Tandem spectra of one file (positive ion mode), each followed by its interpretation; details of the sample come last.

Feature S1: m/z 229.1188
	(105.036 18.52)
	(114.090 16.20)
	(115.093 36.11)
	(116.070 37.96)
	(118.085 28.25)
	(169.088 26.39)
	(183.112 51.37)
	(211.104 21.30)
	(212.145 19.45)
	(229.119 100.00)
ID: Best ion formula, uncertain: C10H17N2O4+. It comes off at 81 s.

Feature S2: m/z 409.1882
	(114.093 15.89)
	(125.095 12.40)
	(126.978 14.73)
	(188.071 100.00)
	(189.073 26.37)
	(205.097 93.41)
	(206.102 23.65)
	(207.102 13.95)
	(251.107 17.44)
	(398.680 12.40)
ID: Best ion formula, uncertain: C22H25N4O4+. This scan alone may not settle the call. (p = 0.80). It comes off at 80 s.
Annotated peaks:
- 251.107 C17H15O2+
- 207.102 C12H15O3+
- 205.097 C11H13N2O2+
- 188.071 C11H10NO2+
- 125.095 C8H13O+
- 114.093 C6H12NO+

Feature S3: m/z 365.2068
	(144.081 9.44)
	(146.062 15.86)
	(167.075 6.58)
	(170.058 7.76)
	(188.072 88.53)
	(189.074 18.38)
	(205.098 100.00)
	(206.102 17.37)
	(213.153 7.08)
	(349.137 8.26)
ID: Tentative formulas, best first: C19H29N2O5+ 0.15. It comes off at 79 s.

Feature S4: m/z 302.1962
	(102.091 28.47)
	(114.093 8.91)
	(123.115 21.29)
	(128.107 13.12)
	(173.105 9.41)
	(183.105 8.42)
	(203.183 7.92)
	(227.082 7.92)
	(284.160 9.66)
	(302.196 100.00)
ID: [M+H]+ of C15H27NO5; best candidate, uncertain: CC1(C)CC(OC(=O)CCC(=O)O)CC(C)(C)N1CCO. This scan alone may not settle the call. (p = 0.60). It comes off at 77 s.
Candidates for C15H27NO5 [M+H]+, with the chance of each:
- CC1(C)CC(OC(=O)CCC(=O)O)CC(C)(C)N1CCO (60%)
- CC1(C)CC(O)CC(C)(C)N1CCOC(=O)CCC(=O)O (4%)
- CCON1C(C)(C)CC(OC(=O)CCC(=O)O)CC1(C)C (3%)
- CC(O)N1C(C)(C)CC(OC(=O)CCC(=O)O)CC1(C)C (3%)
- other (30%)
Annotated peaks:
- 302.196 C15H28NO5+ precursor
- 128.107 C7H14NO+
- 123.115 C9H15+
- 114.093 C6H12NO+
- 102.091 C5H12NO+

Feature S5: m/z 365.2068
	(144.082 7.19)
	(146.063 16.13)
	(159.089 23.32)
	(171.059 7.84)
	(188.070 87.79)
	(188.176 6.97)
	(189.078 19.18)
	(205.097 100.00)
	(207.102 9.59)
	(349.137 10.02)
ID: Best ion formula, uncertain: C19H29N2O5+. (p = 0.57). It comes off at 77 s.
Annotated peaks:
- 205.097 C11H13N2O2+
- 189.078 C8H13O5+
- 188.070 C11H10NO2+
- 144.082 C10H10N+

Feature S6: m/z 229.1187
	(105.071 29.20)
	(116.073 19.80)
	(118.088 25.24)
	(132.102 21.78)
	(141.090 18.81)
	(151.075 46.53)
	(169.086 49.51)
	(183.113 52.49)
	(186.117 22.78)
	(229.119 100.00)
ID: Best ion formula, uncertain: C10H17N2O4+. This scan alone may not settle the call. (p = 0.81). It comes off at 79 s.
Annotated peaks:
- 229.119 C10H17N2O4+ precursor
- 183.113 C9H15N2O2+ (loss of CH2O2)
- 169.086 C9H13O3+ (loss of CH4N2O)
- 151.075 C9H11O2+ (loss of CH6N2O2)
- 141.090 C8H13O2+ (loss of C2H4N2O2)
- 132.102 C6H14NO2+ (loss of C4H3NO2)
- 118.088 C5H12NO2+
- 105.071 C8H9+

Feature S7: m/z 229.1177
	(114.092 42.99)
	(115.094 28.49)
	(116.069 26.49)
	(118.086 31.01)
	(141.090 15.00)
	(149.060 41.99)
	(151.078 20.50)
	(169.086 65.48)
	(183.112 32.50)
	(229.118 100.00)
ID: C10H17N2O4+; most likely C10H16N2O4 as [M+H]+. No structure assigned. This scan alone may not settle the call. (p = 0.79). It comes off at 80 s.
Candidates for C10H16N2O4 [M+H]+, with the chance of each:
- Pyroglutamylvaline, CC(C)C(NC(=O)C1CCC(=O)N1)C(=O)O (41%)
- other (59%)
Annotated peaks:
- 229.118 C10H17N2O4+ precursor
- 183.112 C9H15N2O2+ (loss of CH2O2)
- 169.086 C9H13O3+ (loss of CH4N2O)
- 149.060 C9H9O2+ (loss of CH8N2O2)
- 141.090 C8H13O2+ (loss of C2H4N2O2)
- 118.086 C5H12NO2+
- 114.092 C6H12NO+

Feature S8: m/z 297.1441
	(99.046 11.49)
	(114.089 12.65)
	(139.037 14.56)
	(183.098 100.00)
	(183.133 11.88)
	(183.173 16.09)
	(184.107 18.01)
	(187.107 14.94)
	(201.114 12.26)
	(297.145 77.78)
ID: Fragments with one fitting formula: 99.046 C5H7O2+. It comes off at 79 s.

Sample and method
Organism: Homo sapiens
Instrument: maXis
Study design: Healthy volunteers wore silver-threaded (X-Static) and non-silver T-shirts in alternating phases over about 11 weeks. Skin swabs from armpits, chest and back, plus shirt swabs, were profiled by LC-MS/MS to see how silver clothing changes skin chemistry and microbiome.
Material: skin swab, lower back
Time: Week 11
Method: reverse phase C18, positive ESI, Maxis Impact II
Clinical group: healthy
Project: Lululemon clothes study
Accession: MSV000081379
